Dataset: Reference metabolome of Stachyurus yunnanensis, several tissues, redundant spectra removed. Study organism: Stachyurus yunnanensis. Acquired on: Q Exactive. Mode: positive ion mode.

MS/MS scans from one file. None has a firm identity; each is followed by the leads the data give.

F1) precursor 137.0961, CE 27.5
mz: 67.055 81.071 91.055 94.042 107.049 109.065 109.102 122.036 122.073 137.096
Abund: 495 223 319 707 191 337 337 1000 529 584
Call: Ion C9H13O+, likely [M+H]+ of C9H12O; structure open.
Annotated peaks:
67.055: C5H7+
81.071: C6H9+
91.055: C7H7+
94.042: C6H6O+•
107.049: C7H7O+
109.065: C7H9O+
109.102: C8H13+
122.073: C8H10O+•
137.096: C9H13O+ (precursor)
Ranked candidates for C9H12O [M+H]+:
Mesitol, Cc1cc(C)c(O)c(C)c1, p=0.40
2,4,4-trimethylcyclohexa-2,5-dien-1-one, CC1=CC(C)(C)C=CC1=O, p=0.20
2,3,6-Trimethylphenol, Cc1ccc(C)c(O)c1C, p=0.06
3,4,5-trimethylphenol, Cc1cc(O)cc(C)c1C, p=0.05
2,3,5-trimethylphenol, Cc1cc(C)c(C)c(O)c1, p=0.04
not listed, p=0.25

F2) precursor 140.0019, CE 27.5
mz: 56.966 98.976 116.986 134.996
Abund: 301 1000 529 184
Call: Likely inorganic or metal-containing ion.

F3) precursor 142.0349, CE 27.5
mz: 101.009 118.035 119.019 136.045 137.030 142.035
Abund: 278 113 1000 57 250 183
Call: Probably not a sample metabolite as such: magnesium adduct ion, MgC4H8NO3+.

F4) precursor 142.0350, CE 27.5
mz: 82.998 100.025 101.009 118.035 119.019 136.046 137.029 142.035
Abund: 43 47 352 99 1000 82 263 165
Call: Probably not a sample metabolite as such: magnesium adduct ion, MgC4H8NO3+.

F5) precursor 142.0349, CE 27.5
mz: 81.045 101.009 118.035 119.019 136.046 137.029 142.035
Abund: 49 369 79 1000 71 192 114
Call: Probably not a sample metabolite as such: magnesium adduct ion, MgC4H8NO3+.

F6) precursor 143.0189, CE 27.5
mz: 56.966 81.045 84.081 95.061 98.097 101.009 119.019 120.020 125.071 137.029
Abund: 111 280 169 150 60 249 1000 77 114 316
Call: Precursor loses C2H2O to 101.009.

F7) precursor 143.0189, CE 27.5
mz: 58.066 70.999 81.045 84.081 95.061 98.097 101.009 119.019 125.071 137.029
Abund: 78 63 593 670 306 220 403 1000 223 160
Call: Precursor loses C2H2O to 101.009.

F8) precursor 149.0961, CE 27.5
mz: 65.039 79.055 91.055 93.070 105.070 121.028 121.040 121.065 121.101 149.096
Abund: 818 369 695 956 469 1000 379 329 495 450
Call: Composition C10H13O+; not identified further.
Annotated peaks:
65.039: C5H5+
79.055: C6H7+
91.055: C7H7+
93.070: C7H9+
105.070: C8H9+
121.065: C8H9O+
121.101: C9H13+
149.096: C10H13O+ (precursor)

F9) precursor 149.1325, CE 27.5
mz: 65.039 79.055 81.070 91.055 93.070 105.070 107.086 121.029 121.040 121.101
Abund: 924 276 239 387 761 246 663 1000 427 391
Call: Composition C11H17+; not identified further.
Annotated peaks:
65.039: C5H5+
79.055: C6H7+
81.070: C6H9+
91.055: C7H7+
93.070: C7H9+
105.070: C8H9+
107.086: C8H11+
121.101: C9H13+

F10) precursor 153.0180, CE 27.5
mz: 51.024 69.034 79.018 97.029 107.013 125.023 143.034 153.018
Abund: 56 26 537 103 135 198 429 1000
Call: Likely Gallic acid, O=C(O)c1cc(O)c(O)c(O)c1 (C7H6O5, [M+H-H2O]+).
Annotated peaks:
51.024: C4H3+
69.034: C4H5O+
79.018: C5H3O+
97.029: C5H5O2+
125.023: C6H5O3+
153.018: C7H5O4+ (precursor)
Ranked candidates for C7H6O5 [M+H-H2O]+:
Gallic acid, O=C(O)c1cc(O)c(O)c(O)c1, p=0.78
not listed, p=0.22

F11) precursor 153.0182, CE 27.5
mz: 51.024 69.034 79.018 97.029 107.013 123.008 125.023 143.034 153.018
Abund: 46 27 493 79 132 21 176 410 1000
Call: Likely Gallic acid, O=C(O)c1cc(O)c(O)c(O)c1 (C7H6O5, [M+H-H2O]+). Class: Benzene and substituted derivatives.
Annotated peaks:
51.024: C4H3+
69.034: C4H5O+
79.018: C5H3O+
97.029: C5H5O2+
125.023: C6H5O3+
153.018: C7H5O4+ (precursor)
Ranked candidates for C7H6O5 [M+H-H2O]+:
Gallic acid, O=C(O)c1cc(O)c(O)c(O)c1, p=0.78
not listed, p=0.22

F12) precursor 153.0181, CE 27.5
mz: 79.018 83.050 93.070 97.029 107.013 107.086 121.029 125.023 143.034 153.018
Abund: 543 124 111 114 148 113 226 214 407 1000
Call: Likely Gallic acid, O=C(O)c1cc(O)c(O)c(O)c1 (C7H6O5, [M+H-H2O]+).

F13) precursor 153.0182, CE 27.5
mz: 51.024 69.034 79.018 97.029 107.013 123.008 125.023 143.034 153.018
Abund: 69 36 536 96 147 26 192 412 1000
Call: Likely Gallic acid, O=C(O)c1cc(O)c(O)c(O)c1 (C7H6O5, [M+H-H2O]+). Class: Benzene and substituted derivatives.
Annotated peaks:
51.024: C4H3+
69.034: C4H5O+
79.018: C5H3O+
97.029: C5H5O2+
125.023: C6H5O3+
153.018: C7H5O4+ (precursor)
Ranked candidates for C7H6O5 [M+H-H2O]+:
Gallic acid, O=C(O)c1cc(O)c(O)c(O)c1, p=0.78
not listed, p=0.22

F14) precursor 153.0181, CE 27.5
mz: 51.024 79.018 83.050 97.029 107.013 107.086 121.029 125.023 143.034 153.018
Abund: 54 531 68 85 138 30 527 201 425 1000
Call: Likely Gallic acid, O=C(O)c1cc(O)c(O)c(O)c1 (C7H6O5, [M+H-H2O]+).

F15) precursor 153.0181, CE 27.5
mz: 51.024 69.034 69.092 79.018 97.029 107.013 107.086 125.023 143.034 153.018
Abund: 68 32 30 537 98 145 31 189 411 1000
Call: Likely Gallic acid, O=C(O)c1cc(O)c(O)c(O)c1 (C7H6O5, [M+H-H2O]+). Class: Benzene and substituted derivatives.
Annotated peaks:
51.024: C4H3+
69.034: C4H5O+
79.018: C5H3O+
97.029: C5H5O2+
125.023: C6H5O3+
153.018: C7H5O4+ (precursor)
Ranked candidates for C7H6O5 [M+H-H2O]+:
Gallic acid, O=C(O)c1cc(O)c(O)c(O)c1, p=0.78
not listed, p=0.22
